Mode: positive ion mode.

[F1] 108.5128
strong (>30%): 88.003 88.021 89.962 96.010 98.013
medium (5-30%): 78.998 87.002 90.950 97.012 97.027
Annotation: Not annotated. Eluted at 598 s.

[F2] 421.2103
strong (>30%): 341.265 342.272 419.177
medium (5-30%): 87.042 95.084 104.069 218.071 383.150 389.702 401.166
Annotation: Low-mass fragments fit 104.069 C4H10NO2+. Eluted at 368 s.

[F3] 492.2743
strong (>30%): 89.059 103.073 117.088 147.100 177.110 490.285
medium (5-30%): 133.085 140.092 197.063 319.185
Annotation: Low-mass fragments fit 140.092 C5H10N5+, 89.059 C4H9O2+. Eluted at 270 s.

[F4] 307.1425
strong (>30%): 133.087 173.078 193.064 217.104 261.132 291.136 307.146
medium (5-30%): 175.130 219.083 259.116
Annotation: Unknown. Eluted at 159 s.

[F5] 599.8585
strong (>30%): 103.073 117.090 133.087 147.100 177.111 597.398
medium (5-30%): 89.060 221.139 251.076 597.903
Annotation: Low-mass fragments fit 89.060 C4H9O2+. Eluted at 272 s.

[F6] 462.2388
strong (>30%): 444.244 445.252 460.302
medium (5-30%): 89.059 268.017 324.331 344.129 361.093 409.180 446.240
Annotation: Low-mass fragments fit 89.059 C4H9O2+. Eluted at 430 s.

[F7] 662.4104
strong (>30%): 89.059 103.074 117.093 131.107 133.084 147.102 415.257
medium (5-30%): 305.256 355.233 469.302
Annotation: Low-mass fragments fit 117.093 C6H13O2+, 89.059 C4H9O2+. Eluted at 353 s.

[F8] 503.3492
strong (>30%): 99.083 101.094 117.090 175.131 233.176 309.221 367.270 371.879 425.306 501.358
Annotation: Losses from the precursor: C6H6 to 425.306. Eluted at 414 s.

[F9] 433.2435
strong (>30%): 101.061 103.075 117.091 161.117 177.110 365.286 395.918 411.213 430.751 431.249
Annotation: Low-mass fragments fit 101.061 C5H9O2+. Eluted at 278 s.

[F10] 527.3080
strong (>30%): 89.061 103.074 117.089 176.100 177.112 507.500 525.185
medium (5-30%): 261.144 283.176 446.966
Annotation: Low-mass fragments fit 89.061 C4H9O2+. Eluted at 261 s.

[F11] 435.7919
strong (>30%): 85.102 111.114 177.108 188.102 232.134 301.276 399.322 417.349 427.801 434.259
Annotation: Low-mass fragments fit 85.102 C6H13+. Eluted at 431 s.

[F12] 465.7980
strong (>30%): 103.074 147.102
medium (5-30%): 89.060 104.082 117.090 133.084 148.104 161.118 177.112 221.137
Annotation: Low-mass fragments fit 104.082 C3H10N3O+, 89.060 C4H9O2+. Eluted at 266 s.

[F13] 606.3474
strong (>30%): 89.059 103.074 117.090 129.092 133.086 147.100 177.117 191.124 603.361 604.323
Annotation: Low-mass fragments fit 89.059 C4H9O2+. Eluted at 264 s.

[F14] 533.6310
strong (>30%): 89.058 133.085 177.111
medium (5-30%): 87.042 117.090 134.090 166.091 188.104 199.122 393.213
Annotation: Low-mass fragments fit 89.058 C4H9O2+. Eluted at 230 s.

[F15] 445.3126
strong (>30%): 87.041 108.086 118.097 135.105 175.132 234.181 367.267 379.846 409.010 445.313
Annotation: Losses from the precursor: C6H6 to 367.267. Low-mass fragments fit 118.097 C4H12N3O+. Eluted at 386 s.

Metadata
Sample origin: Homo sapiens
Instrument: maXis
Preparation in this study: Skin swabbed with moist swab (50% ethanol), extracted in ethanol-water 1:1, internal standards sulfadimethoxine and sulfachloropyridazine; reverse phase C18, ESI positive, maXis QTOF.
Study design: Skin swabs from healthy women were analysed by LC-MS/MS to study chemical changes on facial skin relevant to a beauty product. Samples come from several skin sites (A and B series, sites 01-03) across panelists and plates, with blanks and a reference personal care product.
Material: facial skin swab
Clinical group: healthy
Extract: ethanol-water 1:1
Method: C18 reverse phase, ESI positive, maXis
Data set: Shiseido skin samples
Keywords: skin, beauty products
